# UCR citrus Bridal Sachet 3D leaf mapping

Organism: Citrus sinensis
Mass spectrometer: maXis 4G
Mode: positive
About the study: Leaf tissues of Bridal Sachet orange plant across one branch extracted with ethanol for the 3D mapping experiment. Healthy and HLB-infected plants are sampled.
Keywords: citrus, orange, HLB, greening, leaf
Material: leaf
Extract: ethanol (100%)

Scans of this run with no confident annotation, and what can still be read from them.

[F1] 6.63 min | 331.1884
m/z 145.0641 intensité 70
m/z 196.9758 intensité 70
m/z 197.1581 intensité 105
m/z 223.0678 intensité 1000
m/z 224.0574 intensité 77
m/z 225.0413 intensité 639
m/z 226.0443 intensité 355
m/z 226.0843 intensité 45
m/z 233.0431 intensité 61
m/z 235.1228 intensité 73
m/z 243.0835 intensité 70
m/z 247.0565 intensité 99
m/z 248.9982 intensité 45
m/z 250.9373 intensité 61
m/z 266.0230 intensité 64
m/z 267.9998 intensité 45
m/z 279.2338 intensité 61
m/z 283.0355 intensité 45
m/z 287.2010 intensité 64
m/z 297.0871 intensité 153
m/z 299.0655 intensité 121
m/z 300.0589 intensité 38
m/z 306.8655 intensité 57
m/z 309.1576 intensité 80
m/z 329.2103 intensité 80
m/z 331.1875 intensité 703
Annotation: Composition C18H28NaO4+; not identified further. Another ion of the same compound would help confirm this. Some main peaks are unassigned, so the spectrum may be mixed.

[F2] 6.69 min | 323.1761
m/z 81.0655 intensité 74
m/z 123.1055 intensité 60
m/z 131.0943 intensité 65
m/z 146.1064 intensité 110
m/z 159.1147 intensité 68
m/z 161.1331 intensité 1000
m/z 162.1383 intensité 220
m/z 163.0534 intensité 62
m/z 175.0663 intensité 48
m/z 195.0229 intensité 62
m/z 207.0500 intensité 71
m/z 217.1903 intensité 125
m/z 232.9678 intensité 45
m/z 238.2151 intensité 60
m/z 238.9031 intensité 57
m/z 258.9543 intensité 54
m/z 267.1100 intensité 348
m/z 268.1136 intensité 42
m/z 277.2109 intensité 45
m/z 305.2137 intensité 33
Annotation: Likely formula C20H22N2O2 ([M+H]+, ion C20H23N2O2+). This scan alone may not settle the call. Confidence 0.75.
Ranked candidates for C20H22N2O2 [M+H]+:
N-[2-(4-tert-butylphenyl)ethyl]-2-cyano-4-hydroxybenzamide, CC(C)(C)c1ccc(CCNC(=O)c2ccc(O)cc2C#N)cc1, p=10%
none of these, p=90%
Assigned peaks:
159.1147 = C12H15+
161.1331 = C12H17+
163.0534 = C13H7+
267.1100 = C16H15N2O2+ (loss of C4H8)

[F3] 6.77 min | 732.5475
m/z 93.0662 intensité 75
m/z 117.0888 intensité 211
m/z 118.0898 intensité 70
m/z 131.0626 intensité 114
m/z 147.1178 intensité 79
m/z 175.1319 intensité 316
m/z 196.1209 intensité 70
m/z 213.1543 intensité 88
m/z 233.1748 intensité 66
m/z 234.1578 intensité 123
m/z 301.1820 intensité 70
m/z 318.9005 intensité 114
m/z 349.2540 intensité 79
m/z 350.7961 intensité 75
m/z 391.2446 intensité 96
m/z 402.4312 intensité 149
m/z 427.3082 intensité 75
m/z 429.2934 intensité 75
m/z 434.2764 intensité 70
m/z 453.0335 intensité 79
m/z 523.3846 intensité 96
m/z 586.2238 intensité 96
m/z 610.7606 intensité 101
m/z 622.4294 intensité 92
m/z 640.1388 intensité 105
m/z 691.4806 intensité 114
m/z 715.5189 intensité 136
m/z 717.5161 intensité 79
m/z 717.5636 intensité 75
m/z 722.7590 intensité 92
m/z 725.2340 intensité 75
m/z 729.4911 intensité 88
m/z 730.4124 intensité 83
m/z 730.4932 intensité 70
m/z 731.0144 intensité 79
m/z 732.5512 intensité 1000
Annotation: Ion formula probably C36H78NO13+. Another ion of the same compound would help confirm this.

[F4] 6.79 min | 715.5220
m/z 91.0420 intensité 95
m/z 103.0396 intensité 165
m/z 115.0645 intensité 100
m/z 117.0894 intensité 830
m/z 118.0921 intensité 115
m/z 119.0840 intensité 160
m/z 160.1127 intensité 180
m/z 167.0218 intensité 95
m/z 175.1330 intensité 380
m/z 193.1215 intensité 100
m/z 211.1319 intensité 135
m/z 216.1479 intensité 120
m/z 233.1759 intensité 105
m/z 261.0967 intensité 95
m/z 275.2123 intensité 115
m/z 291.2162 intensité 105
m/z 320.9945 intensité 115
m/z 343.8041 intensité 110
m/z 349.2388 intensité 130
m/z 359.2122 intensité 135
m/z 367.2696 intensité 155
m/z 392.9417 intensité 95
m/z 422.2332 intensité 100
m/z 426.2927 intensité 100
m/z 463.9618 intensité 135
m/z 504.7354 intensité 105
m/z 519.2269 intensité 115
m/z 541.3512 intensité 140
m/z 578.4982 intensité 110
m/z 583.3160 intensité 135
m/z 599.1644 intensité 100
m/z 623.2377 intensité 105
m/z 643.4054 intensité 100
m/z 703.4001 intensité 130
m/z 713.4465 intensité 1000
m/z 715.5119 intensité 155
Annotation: Ion formula probably C36H75O13+. This scan alone may not settle the call.

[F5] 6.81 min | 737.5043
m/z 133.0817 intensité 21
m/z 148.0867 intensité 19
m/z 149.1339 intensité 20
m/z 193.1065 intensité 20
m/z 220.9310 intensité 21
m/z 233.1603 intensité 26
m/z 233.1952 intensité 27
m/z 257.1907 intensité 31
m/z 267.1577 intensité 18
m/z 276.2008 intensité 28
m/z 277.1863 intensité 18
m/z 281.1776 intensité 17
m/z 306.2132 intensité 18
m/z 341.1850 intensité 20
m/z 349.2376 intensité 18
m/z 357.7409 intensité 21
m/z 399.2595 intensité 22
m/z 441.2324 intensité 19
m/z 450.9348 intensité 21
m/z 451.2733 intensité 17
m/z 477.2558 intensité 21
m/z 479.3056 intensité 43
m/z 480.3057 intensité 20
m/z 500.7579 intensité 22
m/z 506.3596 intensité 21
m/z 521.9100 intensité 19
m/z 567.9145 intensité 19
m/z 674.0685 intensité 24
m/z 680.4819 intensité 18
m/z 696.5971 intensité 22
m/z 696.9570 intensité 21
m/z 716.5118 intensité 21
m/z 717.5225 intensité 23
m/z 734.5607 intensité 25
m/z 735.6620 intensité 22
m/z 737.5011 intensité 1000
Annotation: Ion formula probably C36H74NaO13+. Another ion of the same compound would help confirm this.

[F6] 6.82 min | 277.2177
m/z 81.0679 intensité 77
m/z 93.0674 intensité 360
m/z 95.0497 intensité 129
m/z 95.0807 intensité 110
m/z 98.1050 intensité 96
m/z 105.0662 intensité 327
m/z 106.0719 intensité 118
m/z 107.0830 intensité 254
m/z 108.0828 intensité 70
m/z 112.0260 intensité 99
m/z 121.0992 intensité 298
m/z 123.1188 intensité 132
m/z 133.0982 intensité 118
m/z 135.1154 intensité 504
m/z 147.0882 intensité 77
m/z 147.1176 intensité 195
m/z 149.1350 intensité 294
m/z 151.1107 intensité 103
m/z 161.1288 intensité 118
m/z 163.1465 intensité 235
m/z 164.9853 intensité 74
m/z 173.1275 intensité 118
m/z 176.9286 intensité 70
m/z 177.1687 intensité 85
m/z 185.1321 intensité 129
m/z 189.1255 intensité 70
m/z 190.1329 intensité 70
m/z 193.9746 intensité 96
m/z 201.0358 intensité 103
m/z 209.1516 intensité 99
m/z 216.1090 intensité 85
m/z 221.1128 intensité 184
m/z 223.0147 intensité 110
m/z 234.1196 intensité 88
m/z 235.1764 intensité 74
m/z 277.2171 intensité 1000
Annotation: Ion formula probably C18H29O2+.

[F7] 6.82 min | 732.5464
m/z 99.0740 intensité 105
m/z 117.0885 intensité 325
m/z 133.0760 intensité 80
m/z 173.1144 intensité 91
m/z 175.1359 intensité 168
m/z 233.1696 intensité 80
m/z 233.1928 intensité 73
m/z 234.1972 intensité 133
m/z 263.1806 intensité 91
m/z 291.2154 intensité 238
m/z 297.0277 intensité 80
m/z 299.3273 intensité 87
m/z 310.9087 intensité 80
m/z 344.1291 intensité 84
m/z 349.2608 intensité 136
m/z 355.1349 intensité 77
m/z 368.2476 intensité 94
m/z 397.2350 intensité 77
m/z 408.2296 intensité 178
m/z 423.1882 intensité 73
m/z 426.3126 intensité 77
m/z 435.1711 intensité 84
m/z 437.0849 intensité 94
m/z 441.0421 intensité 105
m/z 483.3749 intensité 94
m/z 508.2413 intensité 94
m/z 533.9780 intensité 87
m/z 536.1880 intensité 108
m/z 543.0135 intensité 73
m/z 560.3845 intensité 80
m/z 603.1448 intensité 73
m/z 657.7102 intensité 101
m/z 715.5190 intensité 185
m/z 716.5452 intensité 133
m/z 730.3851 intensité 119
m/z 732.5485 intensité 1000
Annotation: Ion formula probably C36H78NO13+.

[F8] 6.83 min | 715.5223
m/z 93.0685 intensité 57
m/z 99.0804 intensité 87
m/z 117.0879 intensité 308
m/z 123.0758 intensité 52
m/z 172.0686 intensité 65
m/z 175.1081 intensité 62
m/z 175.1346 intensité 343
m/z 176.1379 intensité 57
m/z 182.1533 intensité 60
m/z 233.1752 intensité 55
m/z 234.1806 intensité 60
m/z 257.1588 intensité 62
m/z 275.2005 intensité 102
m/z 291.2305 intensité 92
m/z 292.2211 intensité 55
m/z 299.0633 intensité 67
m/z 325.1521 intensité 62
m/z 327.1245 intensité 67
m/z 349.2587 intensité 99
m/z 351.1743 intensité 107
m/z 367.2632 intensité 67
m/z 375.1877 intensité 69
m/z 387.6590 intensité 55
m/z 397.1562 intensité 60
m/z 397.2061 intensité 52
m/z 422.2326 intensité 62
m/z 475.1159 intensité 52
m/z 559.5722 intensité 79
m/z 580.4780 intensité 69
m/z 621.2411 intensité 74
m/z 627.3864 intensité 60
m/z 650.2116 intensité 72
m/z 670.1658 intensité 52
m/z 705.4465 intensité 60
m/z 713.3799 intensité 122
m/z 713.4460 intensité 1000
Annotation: Ion formula probably C36H75O13+. This scan alone may not settle the call. Some main peaks are unassigned, so the spectrum may be mixed.

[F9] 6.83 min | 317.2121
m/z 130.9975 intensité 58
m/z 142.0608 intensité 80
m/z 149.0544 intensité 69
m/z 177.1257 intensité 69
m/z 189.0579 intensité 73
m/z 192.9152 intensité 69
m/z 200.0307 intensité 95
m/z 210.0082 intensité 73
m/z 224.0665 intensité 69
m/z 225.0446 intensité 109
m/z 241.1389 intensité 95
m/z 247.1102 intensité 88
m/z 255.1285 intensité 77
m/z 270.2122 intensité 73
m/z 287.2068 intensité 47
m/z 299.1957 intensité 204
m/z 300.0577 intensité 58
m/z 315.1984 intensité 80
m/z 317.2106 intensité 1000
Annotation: Ion formula probably C20H29O3+. This scan alone may not settle the call.

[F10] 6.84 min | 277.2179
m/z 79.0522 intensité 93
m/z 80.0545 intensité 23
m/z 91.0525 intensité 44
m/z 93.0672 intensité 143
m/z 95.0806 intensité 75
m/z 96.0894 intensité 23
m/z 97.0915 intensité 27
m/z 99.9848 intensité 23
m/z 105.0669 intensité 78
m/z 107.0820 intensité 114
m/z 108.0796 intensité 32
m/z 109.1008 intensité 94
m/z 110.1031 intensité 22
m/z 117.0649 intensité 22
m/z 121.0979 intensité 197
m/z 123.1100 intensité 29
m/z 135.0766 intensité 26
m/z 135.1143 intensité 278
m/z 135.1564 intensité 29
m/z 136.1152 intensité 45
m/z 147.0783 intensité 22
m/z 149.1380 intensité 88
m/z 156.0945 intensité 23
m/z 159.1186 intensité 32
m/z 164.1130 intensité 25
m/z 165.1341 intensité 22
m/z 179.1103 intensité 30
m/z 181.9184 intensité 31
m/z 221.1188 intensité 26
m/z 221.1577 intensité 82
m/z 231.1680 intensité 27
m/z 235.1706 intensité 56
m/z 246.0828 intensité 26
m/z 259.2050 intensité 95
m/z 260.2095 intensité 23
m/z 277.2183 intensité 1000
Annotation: Mass differences fit H2O to 259.2050, C3H6 to 235.1706. Small ions: 109.1008 C8H13+. No confident formula. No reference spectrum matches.

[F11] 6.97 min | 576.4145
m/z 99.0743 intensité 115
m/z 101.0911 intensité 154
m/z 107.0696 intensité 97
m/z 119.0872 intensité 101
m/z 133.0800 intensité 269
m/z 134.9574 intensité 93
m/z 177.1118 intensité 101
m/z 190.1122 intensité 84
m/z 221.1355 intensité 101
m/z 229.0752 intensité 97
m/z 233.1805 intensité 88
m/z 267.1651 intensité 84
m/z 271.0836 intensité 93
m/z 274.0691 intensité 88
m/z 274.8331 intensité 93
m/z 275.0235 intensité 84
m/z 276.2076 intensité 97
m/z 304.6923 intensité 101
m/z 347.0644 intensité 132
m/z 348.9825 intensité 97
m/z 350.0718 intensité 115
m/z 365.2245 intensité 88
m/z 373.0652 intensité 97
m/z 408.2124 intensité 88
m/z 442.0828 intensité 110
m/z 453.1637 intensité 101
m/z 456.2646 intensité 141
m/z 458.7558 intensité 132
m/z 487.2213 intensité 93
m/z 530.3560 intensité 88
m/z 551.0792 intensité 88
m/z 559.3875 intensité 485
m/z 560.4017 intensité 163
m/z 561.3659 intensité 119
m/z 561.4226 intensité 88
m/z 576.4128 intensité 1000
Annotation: Composition C30H58NO9+; not identified further. This scan alone may not settle the call. Some main peaks are unassigned, so the spectrum may be mixed.

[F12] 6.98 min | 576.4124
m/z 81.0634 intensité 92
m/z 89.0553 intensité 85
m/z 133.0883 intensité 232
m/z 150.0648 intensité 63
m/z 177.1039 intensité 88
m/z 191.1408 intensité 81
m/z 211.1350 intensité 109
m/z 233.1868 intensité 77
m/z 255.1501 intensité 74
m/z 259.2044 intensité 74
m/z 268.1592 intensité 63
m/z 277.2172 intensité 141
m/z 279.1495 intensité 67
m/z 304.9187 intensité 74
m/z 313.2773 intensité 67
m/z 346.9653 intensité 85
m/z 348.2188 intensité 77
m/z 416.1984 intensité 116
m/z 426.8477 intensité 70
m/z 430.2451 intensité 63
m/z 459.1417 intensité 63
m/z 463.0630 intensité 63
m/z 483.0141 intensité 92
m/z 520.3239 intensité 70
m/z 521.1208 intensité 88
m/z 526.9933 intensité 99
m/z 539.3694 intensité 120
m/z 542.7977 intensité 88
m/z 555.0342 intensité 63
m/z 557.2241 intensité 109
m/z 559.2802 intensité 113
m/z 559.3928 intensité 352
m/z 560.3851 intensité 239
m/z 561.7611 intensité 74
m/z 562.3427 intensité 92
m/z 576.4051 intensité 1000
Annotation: Composition C30H58NO9+; not identified further. This scan alone may not settle the call.

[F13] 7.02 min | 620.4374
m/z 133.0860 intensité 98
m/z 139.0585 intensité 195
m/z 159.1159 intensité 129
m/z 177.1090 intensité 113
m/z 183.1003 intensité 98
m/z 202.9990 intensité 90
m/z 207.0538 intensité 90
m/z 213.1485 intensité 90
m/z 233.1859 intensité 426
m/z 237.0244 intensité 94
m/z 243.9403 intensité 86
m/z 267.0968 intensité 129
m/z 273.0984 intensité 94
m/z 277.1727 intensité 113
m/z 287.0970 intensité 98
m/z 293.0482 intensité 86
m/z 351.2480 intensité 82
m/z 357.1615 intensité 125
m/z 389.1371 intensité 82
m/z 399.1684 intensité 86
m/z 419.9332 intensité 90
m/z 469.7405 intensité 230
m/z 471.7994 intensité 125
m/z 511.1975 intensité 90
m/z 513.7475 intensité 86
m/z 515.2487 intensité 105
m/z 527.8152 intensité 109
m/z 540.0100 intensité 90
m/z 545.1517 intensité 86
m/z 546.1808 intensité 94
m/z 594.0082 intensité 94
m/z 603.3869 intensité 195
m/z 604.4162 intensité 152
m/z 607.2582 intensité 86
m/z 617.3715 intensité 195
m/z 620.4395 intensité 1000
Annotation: Ion formula probably C32H62NO10+. This scan alone may not settle the call.

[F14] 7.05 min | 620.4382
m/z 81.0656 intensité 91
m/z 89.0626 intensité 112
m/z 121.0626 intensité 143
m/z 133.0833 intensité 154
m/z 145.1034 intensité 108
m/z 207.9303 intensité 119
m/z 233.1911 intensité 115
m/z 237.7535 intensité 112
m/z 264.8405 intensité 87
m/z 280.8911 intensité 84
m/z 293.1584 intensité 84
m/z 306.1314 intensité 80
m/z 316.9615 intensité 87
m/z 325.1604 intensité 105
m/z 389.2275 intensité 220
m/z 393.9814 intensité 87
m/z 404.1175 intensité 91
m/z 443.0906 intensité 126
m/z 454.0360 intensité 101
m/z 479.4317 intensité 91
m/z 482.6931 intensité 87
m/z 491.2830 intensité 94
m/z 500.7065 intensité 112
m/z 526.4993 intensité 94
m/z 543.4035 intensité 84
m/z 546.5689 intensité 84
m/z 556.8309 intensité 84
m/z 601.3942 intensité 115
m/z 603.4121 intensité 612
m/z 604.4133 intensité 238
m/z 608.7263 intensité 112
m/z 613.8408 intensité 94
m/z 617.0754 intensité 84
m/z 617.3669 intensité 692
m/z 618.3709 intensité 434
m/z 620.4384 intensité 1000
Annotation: Ion formula probably C32H62NO10+. This scan alone may not settle the call.

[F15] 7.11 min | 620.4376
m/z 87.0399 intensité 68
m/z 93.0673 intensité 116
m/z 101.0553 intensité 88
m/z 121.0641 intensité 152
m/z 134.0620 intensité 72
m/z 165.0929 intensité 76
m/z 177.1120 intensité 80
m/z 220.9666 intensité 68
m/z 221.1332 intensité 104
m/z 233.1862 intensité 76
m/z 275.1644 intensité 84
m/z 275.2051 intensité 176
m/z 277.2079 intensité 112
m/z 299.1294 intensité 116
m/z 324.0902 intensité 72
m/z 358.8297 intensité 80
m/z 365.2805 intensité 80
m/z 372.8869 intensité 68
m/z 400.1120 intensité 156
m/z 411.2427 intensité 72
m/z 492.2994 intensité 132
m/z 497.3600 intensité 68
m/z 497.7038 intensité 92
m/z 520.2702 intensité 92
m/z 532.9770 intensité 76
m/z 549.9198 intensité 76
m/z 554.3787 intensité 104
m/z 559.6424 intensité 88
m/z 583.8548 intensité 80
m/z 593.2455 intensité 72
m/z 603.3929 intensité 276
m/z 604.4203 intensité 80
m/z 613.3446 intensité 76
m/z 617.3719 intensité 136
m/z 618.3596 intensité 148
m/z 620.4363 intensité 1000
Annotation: Ion formula probably C32H62NO10+. This scan alone may not settle the call.
